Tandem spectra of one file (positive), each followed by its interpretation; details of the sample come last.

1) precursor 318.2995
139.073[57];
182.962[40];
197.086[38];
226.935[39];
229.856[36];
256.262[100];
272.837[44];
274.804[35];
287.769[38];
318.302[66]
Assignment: Best ion formula, uncertain: C18H40NO3+. Some main peaks are unassigned, so the spectrum may be mixed. Retention 15.3 min.

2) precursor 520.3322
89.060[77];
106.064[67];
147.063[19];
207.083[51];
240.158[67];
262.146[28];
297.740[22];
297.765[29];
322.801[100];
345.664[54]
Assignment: Best ion formula, uncertain: C22H50NO12+. Some main peaks are unassigned, so the spectrum may be mixed. Retention 15.3 min.

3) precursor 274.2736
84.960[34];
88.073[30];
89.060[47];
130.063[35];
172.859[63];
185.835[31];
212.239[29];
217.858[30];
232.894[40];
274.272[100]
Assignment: Fragments with one fitting formula: 89.060 C4H9O2+. Often a marker: 89.060 (polyethylene glycol unit); isomers are possible. Retention 15.3 min.

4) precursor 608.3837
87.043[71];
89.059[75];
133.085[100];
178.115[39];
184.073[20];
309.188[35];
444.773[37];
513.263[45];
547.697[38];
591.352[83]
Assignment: C26H54O14, seen as [M+NH4]+; assigned to HO-PEG13-OH, OCCOCCOCCOCCOCCOCCOCCOCCOCCOCCOCCOCCOCCO. Retention 15.2 min.

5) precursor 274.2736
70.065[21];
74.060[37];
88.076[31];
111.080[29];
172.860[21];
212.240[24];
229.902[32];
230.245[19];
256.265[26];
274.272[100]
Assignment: C16H36NO2+; most likely C16H35NO2 as [M+H]+. No structure assigned. Retention 15.3 min.

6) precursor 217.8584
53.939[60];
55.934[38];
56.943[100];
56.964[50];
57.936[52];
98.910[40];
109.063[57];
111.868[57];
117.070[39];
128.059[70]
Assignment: Likely inorganic or metal-containing ion. Retention 15.2 min.

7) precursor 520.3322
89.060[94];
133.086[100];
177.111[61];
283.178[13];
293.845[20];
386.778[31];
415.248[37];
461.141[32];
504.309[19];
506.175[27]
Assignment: [M+NH4]+ of C22H46O12, probably undecaethylene glycol, OCCOCCOCCOCCOCCOCCOCCOCCOCCOCCOCCO. Retention 15.3 min.
Fragment ions: m/z 283.178 C15H25NO4+•; m/z 177.111 C8H17O4+ (*CCOCCOCCOCCO); m/z 133.086 C6H13O3+ (*CCOCCOCCO); m/z 89.060 C4H9O2+ (*CCOCCO)
Possible structures for C22H46O12 [M+NH4]+ (probability): undecaethylene glycol, OCCOCCOCCOCCOCCOCCOCCOCCOCCOCCOCCO 0.87; not listed 0.13

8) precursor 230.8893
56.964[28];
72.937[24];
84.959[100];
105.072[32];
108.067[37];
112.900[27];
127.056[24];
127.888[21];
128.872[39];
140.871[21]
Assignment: Likely inorganic or metal-containing ion. Retention 15.2 min.

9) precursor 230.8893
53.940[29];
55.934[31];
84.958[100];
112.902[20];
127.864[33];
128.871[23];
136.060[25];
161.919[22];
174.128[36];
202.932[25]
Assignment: Likely inorganic or metal-containing ion. Retention 15.3 min.

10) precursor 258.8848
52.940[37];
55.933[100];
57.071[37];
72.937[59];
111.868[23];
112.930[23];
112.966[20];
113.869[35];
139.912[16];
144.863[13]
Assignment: Likely inorganic or metal-containing ion. Retention 15.2 min.

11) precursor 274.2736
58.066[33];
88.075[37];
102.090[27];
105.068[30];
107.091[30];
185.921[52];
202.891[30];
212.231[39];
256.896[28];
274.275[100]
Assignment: Best ion formula, uncertain: C16H36NO2+. Some main peaks are unassigned, so the spectrum may be mixed. Retention 15.2 min.

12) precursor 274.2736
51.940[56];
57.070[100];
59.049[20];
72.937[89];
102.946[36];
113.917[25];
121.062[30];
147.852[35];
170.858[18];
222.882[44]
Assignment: Ion formula C16H36NO2+; adduct and structure open. Some main peaks are unassigned, so the spectrum may be mixed. Retention 15.2 min.

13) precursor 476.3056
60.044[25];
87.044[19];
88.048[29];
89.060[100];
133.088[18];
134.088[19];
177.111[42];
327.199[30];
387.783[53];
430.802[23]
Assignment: Best ion formula, uncertain: C20H46NO11+. Retention 15.2 min.
Fragment ions: m/z 327.199 C14H31O8+ loss of C6H15NO3; m/z 177.111 C8H17O4+; m/z 89.060 C4H9O2+; m/z 87.044 C4H7O2+

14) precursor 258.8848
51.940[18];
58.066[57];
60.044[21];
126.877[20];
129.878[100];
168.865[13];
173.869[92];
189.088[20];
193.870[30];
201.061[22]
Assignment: Likely inorganic or metal-containing ion. Retention 15.2 min.

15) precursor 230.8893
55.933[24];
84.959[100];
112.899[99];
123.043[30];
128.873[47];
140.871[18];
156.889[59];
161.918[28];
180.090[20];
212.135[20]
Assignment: Likely inorganic or metal-containing ion. Retention 15.3 min.

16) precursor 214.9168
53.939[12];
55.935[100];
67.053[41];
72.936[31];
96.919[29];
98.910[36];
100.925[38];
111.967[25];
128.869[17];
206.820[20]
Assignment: Likely inorganic or metal-containing ion. Retention 15.3 min.

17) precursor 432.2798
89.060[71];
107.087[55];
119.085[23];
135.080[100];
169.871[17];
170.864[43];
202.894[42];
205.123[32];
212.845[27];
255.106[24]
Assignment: Best ion formula, uncertain: C18H42NO10+. A better scan would help confirm this. Retention 15.2 min.

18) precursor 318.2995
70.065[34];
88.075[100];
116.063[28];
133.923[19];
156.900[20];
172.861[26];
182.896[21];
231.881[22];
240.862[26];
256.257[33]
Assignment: Best ion formula, uncertain: C18H40NO3+. Some main peaks are unassigned, so the spectrum may be mixed. Retention 15.3 min.

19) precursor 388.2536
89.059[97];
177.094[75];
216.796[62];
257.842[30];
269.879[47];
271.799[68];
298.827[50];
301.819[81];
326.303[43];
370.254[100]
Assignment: Best ion formula, uncertain: C16H38NO9+. A better scan would help confirm this. Some main peaks are unassigned, so the spectrum may be mixed. Retention 15.2 min.

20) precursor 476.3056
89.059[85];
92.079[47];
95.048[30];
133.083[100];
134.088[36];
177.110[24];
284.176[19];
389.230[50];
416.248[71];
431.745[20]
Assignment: Best ion formula, uncertain: C20H46NO11+. Some main peaks are unassigned, so the spectrum may be mixed. Retention 15.2 min.

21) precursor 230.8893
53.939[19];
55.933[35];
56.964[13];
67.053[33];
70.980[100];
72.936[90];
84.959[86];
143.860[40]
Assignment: Likely inorganic or metal-containing ion. Retention 15.2 min.

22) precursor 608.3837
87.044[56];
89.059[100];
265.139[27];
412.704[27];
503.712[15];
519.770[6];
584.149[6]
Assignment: [M+NH4]+ of C26H54O14, probably HO-PEG13-OH, OCCOCCOCCOCCOCCOCCOCCOCCOCCOCCOCCOCCOCCO. Retention 15.2 min.
Fragment ions: m/z 89.059 C4H9O2+ (*CCOCCO); m/z 87.044 C4H7O2+
Possible structures for C26H54O14 [M+NH4]+ (probability): HO-PEG13-OH, OCCOCCOCCOCCOCCOCCOCCOCCOCCOCCOCCOCCOCCO 0.83; not listed 0.17

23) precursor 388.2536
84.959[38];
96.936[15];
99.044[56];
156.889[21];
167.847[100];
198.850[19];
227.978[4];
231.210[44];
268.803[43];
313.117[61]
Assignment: Best ion formula, uncertain: C16H38NO9+. A better scan would help confirm this. Some main peaks are unassigned, so the spectrum may be mixed. Retention 15.2 min.

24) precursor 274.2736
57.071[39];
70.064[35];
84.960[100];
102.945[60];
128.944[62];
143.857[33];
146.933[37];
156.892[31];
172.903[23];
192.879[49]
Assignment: Best ion formula, uncertain: C16H36NO2+. Some main peaks are unassigned, so the spectrum may be mixed. Retention 15.3 min.

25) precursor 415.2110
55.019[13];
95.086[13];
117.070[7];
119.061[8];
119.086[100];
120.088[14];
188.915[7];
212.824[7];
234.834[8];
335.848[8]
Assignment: Best ion formula, uncertain: C24H31O6+. Retention 15.2 min.
Fragment ions: m/z 119.086 C9H11+; m/z 117.070 C9H9+; m/z 95.086 C7H11+
Possible structures for C24H30O6 [M+H]+ (probability): Austinoneol, C=C1C2(C)CC3=C(C)C4(C=CC(=O)OC4(C)C)CCC3(C)C1(C(=O)OC)C(=O)C2O 0.16; not listed 0.84

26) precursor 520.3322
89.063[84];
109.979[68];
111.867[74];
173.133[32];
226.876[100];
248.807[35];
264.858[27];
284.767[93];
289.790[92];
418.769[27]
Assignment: Ion formula C22H50NO12+; adduct and structure open. A better scan would help confirm this. Some main peaks are unassigned, so the spectrum may be mixed. Retention 15.2 min.

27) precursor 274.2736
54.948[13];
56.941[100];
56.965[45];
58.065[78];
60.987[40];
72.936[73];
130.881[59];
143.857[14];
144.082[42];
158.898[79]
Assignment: Best ion formula, uncertain: C16H36NO2+. Some main peaks are unassigned, so the spectrum may be mixed. Retention 15.3 min.

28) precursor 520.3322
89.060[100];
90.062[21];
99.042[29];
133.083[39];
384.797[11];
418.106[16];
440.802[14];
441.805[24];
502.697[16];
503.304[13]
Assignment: [M+NH4]+ of C22H46O12, probably undecaethylene glycol, OCCOCCOCCOCCOCCOCCOCCOCCOCCOCCOCCO. Some main peaks are unassigned, so the spectrum may be mixed. Retention 15.2 min.

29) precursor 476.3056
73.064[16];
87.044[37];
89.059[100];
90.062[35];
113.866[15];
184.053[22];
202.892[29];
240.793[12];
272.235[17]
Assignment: [M+NH4]+ of C20H42O11, probably decaethylene glycol, OCCOCCOCCOCCOCCOCCOCCOCCOCCOCCO. Retention 15.2 min.

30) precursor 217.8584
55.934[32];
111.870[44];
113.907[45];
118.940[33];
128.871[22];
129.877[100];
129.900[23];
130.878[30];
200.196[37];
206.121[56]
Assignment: Likely inorganic or metal-containing ion. Retention 15.2 min.

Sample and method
Species: Tunicata
Mass spectrometer: 6545 Q-TOF LC/MS
Preparation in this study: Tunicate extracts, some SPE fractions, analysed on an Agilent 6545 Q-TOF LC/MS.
Method: Agilent 6545 Q-TOF LC/MS
Material: tunicate
Study: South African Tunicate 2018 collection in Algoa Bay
